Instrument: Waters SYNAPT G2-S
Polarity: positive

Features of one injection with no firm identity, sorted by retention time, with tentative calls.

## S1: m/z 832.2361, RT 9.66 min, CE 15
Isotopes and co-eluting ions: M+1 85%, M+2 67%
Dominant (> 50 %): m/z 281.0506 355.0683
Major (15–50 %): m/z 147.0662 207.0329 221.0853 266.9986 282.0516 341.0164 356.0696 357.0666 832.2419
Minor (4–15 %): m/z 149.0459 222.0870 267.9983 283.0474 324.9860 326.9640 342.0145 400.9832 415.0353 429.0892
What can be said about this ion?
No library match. No formula scored well. By mass alone: 149.0459 C6H5N4O+, 147.0662 C7H7N4+.

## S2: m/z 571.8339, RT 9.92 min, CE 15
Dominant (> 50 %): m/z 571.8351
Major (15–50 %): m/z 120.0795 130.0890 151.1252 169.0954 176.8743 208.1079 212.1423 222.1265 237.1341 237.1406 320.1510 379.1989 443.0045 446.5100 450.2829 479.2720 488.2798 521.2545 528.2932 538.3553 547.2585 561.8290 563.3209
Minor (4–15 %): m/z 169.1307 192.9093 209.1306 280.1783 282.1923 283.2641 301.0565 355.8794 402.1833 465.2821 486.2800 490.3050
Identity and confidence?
Likely multiply charged ion. Another ion of the same compound would help confirm this. The spectrum may be mixed.

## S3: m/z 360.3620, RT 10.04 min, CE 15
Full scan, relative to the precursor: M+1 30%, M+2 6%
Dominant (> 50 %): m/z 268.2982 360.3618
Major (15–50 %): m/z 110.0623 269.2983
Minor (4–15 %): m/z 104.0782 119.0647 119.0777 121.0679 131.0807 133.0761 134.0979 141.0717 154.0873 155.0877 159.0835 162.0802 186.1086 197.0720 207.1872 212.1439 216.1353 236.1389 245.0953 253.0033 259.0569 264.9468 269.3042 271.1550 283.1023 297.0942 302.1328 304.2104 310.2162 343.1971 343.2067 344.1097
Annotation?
Best ion formula, uncertain: C25H46N+.

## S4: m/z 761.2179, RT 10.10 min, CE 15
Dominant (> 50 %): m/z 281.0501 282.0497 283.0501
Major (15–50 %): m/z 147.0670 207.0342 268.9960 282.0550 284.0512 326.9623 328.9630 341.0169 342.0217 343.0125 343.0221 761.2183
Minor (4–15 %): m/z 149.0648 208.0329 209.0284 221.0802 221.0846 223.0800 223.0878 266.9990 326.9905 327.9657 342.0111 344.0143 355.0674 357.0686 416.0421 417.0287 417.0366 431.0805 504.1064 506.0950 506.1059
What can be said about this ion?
Likely siloxane background ion. This scan alone may not settle the call. The spectrum may be mixed.

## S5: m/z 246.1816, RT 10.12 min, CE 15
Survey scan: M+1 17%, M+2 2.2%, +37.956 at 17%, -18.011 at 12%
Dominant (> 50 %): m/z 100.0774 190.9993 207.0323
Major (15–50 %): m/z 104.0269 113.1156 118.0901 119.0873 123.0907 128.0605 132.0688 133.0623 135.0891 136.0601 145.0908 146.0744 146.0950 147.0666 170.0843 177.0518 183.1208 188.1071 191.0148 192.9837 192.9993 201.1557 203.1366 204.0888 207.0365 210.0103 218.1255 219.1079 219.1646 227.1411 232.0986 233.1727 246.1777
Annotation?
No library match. No formula scored well.

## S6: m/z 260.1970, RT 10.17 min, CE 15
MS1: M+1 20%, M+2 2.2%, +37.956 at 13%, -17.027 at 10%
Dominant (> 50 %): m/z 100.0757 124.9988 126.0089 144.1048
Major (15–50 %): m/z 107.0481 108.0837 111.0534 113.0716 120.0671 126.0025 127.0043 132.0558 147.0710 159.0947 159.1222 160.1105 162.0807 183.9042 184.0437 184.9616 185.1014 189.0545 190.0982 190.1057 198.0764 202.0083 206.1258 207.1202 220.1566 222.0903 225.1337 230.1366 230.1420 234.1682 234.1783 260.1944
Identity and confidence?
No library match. No formula scored well. By mass alone: 100.0757 C5H10NO+.

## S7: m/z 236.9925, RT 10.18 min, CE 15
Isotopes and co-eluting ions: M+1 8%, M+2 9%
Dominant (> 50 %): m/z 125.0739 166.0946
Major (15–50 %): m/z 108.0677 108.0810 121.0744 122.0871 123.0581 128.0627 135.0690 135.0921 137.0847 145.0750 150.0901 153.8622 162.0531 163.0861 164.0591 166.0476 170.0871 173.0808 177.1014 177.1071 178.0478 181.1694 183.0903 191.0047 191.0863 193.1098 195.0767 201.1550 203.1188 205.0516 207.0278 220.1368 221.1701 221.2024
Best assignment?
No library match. No formula scored well.

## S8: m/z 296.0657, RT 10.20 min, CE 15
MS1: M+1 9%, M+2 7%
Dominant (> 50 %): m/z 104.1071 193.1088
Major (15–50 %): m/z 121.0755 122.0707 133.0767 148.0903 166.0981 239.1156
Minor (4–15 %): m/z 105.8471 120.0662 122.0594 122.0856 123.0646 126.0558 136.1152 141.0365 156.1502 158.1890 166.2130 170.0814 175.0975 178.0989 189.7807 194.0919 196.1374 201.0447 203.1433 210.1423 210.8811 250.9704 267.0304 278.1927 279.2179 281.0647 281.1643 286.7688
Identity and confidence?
Best ion formula, uncertain: C8H20KNO6P+. Another ion of the same compound would help confirm this.
